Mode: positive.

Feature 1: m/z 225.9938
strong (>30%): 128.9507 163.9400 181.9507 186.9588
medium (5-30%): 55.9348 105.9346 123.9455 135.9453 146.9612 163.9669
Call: Likely inorganic or metal-containing ion. Confidence 0.80. Retention 2.3 min.

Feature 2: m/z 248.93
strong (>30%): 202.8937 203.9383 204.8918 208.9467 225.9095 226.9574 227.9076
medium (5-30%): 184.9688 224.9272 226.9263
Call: Likely inorganic or metal-containing ion. Confidence 0.80. Retention 2.4 min.

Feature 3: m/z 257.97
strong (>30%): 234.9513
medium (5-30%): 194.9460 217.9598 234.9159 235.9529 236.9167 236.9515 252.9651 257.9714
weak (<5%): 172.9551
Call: Likely inorganic or metal-containing ion. Confidence 0.80. Retention 2.4 min.

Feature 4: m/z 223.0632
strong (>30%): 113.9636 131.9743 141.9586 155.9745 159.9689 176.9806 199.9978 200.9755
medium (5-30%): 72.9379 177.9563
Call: Likely inorganic or metal-containing ion. This scan alone may not settle the call. Confidence 0.78. Retention 2.4 min.

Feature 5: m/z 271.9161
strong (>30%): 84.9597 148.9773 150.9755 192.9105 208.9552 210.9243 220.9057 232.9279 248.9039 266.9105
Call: Likely inorganic or metal-containing ion. Confidence 0.80. Retention 2.4 min.

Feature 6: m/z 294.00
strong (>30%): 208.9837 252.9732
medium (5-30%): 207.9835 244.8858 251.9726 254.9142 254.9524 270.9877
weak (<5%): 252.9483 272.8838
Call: Likely inorganic or metal-containing ion. Confidence 0.80. Retention 2.5 min.

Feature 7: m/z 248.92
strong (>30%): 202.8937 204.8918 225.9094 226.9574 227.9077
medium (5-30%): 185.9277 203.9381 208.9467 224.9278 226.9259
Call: Likely inorganic or metal-containing ion. Confidence 0.80. Retention 2.5 min.

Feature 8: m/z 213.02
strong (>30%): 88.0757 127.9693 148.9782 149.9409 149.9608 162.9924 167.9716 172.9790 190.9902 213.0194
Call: Likely inorganic or metal-containing ion. Confidence 0.80. Retention 2.6 min.

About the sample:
Acquired on: Q Exactive
Preparation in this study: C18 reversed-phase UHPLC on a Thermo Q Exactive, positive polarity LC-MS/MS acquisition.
Run type: pooled QC
Method: C18 RP-UHPLC, positive mode, Q Exactive
Title: ONR HumanStudy
Tags: Sleep
